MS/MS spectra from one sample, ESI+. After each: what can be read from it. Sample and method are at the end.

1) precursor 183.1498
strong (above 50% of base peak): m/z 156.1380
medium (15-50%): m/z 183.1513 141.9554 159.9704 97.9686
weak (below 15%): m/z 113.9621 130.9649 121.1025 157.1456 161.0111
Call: Tentative composition C10H19N2O+. Eluted at 217 s.

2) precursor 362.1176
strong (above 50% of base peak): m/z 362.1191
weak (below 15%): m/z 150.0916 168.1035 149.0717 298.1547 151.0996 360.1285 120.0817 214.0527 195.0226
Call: Tentatively Omeprazole sulfone, COc1ccc2nc(S(=O)(=O)Cc3ncc(C)c(OC)c3C)[nH]c2c1 (C17H19N3O4S, [M+H]+). Eluted at 205 s.
Chance of each structure for C17H19N3O4S [M+H]+: Omeprazole sulfone, COc1ccc2nc(S(=O)(=O)Cc3ncc(C)c(OC)c3C)[nH]c2c1 0.66; something else 0.34

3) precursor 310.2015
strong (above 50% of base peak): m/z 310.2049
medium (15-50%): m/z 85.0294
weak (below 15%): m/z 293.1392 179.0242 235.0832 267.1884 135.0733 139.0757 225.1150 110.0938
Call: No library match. Formula: undetermined. Eluted at 224 s.

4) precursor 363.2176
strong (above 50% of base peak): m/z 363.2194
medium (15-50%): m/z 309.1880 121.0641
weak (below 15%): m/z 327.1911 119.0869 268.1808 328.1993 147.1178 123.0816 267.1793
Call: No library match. Formula: undetermined. Low-mass fragments fit 147.1178 C11H15+. Eluted at 224 s.

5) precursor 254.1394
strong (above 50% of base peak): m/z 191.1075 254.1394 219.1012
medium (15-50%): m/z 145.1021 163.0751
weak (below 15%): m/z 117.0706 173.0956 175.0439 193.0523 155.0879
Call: Tentatively Ibuprofen carboxy acid, CC(Cc1ccc(C(C)C(=O)O)cc1)C(=O)O (C13H16O4, [M+NH4]+). Class: Phenylpropanoic acids. Eluted at 220 s.
Chance of each structure for C13H16O4 [M+NH4]+: Ibuprofen carboxy acid, CC(Cc1ccc(C(C)C(=O)O)cc1)C(=O)O 0.57; something else 0.43

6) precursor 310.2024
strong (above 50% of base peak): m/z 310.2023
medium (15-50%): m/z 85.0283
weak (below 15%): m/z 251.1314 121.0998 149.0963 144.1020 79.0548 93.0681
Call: Ion formula C17H28NO4+; adduct and structure open. A better scan would help confirm this. Eluted at 222 s.

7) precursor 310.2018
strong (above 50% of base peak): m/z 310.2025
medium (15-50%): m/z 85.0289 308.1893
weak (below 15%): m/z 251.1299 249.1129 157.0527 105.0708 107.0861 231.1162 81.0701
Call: C17H28NO4+; most likely C17H27NO4 as [M+H]+. No structure assigned. Eluted at 206 s.

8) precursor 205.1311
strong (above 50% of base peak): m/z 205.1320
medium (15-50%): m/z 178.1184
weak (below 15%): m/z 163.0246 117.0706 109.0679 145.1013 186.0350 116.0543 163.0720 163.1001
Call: Ion formula C10H18N2NaO+; adduct and structure open. A better scan would help confirm this. Eluted at 223 s.

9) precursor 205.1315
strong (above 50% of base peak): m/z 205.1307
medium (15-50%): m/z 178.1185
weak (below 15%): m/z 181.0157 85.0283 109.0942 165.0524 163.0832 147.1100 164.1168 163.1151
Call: Ion formula C10H18N2NaO+; adduct and structure open. A better scan would help confirm this. Eluted at 224 s.

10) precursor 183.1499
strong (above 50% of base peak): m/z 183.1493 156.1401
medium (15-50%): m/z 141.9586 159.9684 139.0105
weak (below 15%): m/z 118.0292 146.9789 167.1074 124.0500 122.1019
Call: Ion formula C10H19N2O+; adduct and structure open. A better scan would help confirm this. Much of the strong signal is not assigned to this ion. Eluted at 224 s.

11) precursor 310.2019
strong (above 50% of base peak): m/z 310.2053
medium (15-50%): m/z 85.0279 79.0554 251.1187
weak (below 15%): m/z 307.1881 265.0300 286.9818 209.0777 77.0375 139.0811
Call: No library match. Formula: undetermined. Low-mass fragments fit 85.0279 C4H5O2+. Eluted at 213 s.

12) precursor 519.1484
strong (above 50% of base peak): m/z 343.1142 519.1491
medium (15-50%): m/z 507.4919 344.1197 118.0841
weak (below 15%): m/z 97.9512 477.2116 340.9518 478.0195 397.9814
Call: C23H28NaO12+; most likely C23H28O12 as [M+Na]+. No structure assigned. Eluted at 202 s.

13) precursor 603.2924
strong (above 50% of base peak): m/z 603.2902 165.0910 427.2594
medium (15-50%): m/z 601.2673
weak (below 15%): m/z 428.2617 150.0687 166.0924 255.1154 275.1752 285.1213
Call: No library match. Formula: undetermined. Neutral losses: C6H8O6 to 427.2594. Eluted at 196 s.

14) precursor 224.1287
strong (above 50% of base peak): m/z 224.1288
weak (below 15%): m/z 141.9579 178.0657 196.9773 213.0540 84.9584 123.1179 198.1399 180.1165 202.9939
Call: Tentative composition C12H18NO3+. The call may need more than this one scan. Eluted at 202 s.

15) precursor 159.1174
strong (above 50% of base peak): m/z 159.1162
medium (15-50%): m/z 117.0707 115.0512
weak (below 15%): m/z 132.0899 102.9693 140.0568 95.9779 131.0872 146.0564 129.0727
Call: Tentative composition C12H15+. Eluted at 212 s.

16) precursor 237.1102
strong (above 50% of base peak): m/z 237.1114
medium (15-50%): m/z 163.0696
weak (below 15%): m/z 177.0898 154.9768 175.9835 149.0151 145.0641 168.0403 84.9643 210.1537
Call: Tentative composition C11H18NaO4+. A better scan would help confirm this. Eluted at 209 s.

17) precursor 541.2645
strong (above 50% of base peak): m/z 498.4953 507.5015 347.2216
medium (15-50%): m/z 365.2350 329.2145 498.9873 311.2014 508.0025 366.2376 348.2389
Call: Tentative composition C27H41O11+. Much of the strong signal is not assigned to this ion. Eluted at 217 s.

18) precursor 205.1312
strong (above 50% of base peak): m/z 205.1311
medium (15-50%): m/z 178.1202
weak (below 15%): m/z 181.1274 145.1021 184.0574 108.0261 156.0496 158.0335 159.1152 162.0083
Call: Tentative composition C10H18N2NaO+. A better scan would help confirm this. Eluted at 218 s.

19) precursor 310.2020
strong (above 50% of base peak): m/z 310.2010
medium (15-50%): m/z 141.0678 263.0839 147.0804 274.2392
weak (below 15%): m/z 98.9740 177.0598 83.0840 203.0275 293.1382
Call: Ion formula C17H28NO4+; adduct and structure open. A better scan would help confirm this. Much of the strong signal is not assigned to this ion. Eluted at 217 s.

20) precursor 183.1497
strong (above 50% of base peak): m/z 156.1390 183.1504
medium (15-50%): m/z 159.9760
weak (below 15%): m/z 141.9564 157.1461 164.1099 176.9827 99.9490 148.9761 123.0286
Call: C10H19N2O+; most likely C10H18N2O as [M+H]+. No structure assigned. A better scan would help confirm this. Eluted at 223 s.

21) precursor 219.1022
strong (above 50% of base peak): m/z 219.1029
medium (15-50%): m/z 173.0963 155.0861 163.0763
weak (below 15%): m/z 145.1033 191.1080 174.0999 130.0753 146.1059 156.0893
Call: Ion formula C13H15O3+; adduct and structure open. A better scan would help confirm this. Eluted at 221 s.
Chance of each structure for C13H16O4 [M+H-H2O]+: Ibuprofen carboxy acid, CC(Cc1ccc(C(C)C(=O)O)cc1)C(=O)O 0.30; something else 0.70

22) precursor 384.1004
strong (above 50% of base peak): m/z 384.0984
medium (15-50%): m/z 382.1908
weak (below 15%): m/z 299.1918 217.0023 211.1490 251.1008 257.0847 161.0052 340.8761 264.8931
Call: Tentative composition C17H19N3NaO4S+. A better scan would help confirm this. Eluted at 205 s.

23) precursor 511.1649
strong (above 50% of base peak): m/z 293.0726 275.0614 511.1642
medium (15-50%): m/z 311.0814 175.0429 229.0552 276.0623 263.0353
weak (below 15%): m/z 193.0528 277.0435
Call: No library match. Formula candidates: C25H27N4O6S+, score 0.12. Eluted at 221 s.

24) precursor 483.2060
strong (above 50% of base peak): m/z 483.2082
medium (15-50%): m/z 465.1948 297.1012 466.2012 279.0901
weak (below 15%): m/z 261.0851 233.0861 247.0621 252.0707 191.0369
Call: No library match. Formula: undetermined. Neutral losses: H2O to 465.1948. Eluted at 210 s.

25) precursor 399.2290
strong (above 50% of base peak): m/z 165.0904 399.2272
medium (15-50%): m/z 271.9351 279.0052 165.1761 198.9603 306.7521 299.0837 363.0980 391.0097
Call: Tentative composition C23H31N2O4+. Much of the strong signal is not assigned to this ion. Eluted at 203 s.

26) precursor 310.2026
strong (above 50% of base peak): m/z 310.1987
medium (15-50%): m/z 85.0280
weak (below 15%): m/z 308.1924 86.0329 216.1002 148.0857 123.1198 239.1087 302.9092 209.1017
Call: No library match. Formula: undetermined. Low-mass fragments fit 85.0280 C4H5O2+. Eluted at 205 s.

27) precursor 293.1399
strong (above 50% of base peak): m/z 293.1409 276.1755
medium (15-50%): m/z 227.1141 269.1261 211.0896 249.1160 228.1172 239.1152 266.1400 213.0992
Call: Likely calcium adduct ion: CaC10H25N2O5+. A better scan would help confirm this. Eluted at 204 s.

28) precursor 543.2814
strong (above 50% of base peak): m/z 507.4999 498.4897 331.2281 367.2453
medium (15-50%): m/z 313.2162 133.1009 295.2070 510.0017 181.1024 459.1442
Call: C27H43O11+; most likely C27H42O11 as [M+H]+. No structure assigned. Much of the strong signal is not assigned to this ion. Eluted at 206 s.

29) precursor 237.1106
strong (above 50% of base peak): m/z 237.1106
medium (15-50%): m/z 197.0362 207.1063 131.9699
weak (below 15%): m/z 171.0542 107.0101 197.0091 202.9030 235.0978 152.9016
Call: Tentative composition C11H18NaO4+. A better scan would help confirm this. Much of the strong signal is not assigned to this ion. Eluted at 208 s.

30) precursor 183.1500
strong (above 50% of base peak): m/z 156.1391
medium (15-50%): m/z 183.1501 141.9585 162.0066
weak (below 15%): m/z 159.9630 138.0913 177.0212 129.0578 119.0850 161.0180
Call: C10H19N2O+; most likely C10H18N2O as [M+H]+. No structure assigned. A better scan would help confirm this. Eluted at 227 s.

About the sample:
Organism or sample type: Homo sapiens
Mass spectrometer: maXis 4G
Preparation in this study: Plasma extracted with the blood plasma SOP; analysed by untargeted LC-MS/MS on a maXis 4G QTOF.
Material: blood plasma
Clinical group: liver cirrhosis
Project: Nobel twin study blood plasma
